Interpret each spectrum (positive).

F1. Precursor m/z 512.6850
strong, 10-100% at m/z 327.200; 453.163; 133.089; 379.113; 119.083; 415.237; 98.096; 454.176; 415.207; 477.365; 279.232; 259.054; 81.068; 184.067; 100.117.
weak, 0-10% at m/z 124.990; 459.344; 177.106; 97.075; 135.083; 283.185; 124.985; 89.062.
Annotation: Low-mass fragments fit 98.096 C6H12N+, 97.075 C5H9N2+. No confident formula. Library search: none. RT = 0.6 min

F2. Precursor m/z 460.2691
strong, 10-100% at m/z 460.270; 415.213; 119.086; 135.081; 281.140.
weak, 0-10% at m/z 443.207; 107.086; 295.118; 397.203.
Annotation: Ion formula probably C26H38NO6+. RT = 0.7 min.
Peaks: 119.086: C9H11+; 135.081: C9H11O+; 281.140: C15H21O5+; 415.213: C24H31O6+ (C2H7N lost); 460.270: C26H38NO6+ precursor

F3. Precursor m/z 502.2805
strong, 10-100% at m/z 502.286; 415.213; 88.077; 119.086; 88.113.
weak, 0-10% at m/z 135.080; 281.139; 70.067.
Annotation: Candidate ion formulas, none certain: C28H40NO7+ (score 0.54, explains 92%). Assuming C28H40NO7+: fragments: 415.213 C24H31O6+, 281.139 C15H21O5+, 135.080 C9H11O+, 119.086 C9H11+, 88.113 C5H14N+, 88.077 C4H10NO+. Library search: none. RT = 0.7 min

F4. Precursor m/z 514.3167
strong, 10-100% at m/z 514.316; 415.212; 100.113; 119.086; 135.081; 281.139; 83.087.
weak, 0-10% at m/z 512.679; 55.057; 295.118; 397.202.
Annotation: Low-mass fragments fit 119.086 C9H11+, 100.113 C6H14N+. Candidate ion formulas, none certain: C30H44NO6+ (score 0.43, explains 82%). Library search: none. RT = 0.7 min

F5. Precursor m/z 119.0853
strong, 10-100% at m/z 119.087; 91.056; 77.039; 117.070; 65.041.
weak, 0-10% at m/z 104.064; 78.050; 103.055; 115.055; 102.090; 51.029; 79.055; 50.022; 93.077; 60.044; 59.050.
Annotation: Ion formula probably C9H11+. Possibly formed in the source. RT = 0.8 min

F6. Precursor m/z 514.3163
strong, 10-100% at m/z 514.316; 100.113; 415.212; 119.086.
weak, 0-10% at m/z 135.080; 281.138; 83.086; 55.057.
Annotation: Low-mass fragments fit 119.086 C9H11+, 100.113 C6H14N+, 83.086 C6H11+. Candidate ion formulas, none certain: C30H44NO6+ (score 0.46, explains 90%). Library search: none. RT = 0.9 min

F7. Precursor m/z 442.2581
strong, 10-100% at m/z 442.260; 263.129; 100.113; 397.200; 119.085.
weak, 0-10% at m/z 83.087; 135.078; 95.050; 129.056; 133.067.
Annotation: Mass differences fit C2H7N to 397.200. Low-mass fragments fit 119.085 C9H11+, 100.113 C6H14N+. No confident formula. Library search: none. RT = 1.0 min

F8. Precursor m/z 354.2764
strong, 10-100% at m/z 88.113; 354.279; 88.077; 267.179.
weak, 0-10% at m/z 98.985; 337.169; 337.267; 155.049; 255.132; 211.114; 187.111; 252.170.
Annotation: Low-mass fragments fit 88.113 C5H14N+. Candidate ion formulas, none certain: C24H36NO+ (score 0.13, explains 32%). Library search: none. RT = 1.2 min

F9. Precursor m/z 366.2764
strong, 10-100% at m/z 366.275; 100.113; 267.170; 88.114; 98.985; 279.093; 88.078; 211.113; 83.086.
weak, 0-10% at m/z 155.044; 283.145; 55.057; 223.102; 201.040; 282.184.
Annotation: Low-mass fragments fit 100.113 C6H14N+, 83.086 C6H11+. No confident formula. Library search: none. RT = 1.2 min

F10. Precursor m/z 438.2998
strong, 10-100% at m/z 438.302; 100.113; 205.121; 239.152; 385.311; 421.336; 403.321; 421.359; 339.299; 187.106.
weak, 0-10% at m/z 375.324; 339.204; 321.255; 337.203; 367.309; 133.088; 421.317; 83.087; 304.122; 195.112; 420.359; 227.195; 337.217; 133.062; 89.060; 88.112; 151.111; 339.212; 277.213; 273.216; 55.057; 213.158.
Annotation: Low-mass fragments fit 100.113 C6H14N+, 89.060 C4H9O2+. No confident formula. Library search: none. RT = 1.3 min

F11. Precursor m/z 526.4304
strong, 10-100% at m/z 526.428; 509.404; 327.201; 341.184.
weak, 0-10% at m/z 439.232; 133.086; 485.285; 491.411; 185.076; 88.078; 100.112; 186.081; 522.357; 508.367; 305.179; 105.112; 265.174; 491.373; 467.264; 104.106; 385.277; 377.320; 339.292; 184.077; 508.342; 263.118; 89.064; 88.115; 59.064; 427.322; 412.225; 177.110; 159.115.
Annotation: The ion is C27H60NO8+. A better scan would help confirm this. RT = 1.8 min

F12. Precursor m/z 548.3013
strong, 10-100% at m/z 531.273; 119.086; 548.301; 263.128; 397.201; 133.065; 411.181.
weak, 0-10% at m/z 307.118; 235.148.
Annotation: Likely formula C33H38O6 ([M+NH4]+, ion C33H42NO6+). RT = 2.0 min.
Peaks: 119.086: C9H11+; 133.065: C9H9O+; 235.148: C18H19+; 263.128: C15H19O4+; 307.118: C16H19O6+; 397.201: C24H29O5+; 411.181: C24H27O6+; 531.273: C33H39O6+ (NH3 lost); 548.301: C33H42NO6+ precursor

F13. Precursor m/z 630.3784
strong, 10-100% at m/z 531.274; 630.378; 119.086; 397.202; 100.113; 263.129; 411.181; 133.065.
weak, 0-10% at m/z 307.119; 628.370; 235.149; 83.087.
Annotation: Low-mass fragments fit 119.086 C9H11+, 100.113 C6H14N+. Candidate ion formulas, none certain: C39H52NO6+ (score 0.16, explains 89%); C32H57NO9P+ (score 0.14, explains 91%). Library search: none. RT = 2.1 min

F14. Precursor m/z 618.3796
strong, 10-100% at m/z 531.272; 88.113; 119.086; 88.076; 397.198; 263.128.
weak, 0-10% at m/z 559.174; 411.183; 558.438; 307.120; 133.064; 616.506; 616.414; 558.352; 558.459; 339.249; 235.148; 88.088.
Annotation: Low-mass fragments fit 119.086 C9H11+, 88.113 C5H14N+, 88.076 C4H10NO+. Candidate ion formulas, none certain: C38H52NO6+ (score 0.30, explains 75%). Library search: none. RT = 2.2 min

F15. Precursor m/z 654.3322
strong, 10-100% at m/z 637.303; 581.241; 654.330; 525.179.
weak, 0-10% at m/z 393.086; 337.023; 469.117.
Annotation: [M+NH4]+ of C33H50O8P2; best candidate, uncertain: CC(C)(C)c1ccc(OP2(=O)OCC3(CO2)COP(=O)(Oc2ccc(C(C)(C)C)cc2C(C)(C)C)OC3)c(C(C)(C)C)c1. RT = 2.5 min.
Candidates for C33H50O8P2 [M+NH4]+, with the chance of each: CC(C)(C)c1ccc(OP2(=O)OCC3(CO2)COP(=O)(Oc2ccc(C(C)(C)C)cc2C(C)(C)C)OC3)c(C(C)(C)C)c1: 0.63; none of these: 0.37
Peaks: 393.086: C15H23O8P2+; 525.179: C25H35O8P2+; 581.241: C29H43O8P2+ (C4H11N lost); 637.303: C33H51O8P2+ (NH3 lost); 654.330: C33H54NO8P2+ precursor

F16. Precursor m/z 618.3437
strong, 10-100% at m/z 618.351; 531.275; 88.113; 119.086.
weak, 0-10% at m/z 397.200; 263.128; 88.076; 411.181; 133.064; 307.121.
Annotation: Low-mass fragments fit 119.086 C9H11+, 88.076 C4H10NO+. Candidate ion formulas, none certain: C37H48NO7+ (score 0.19, explains 78%). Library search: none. RT = 2.6 min

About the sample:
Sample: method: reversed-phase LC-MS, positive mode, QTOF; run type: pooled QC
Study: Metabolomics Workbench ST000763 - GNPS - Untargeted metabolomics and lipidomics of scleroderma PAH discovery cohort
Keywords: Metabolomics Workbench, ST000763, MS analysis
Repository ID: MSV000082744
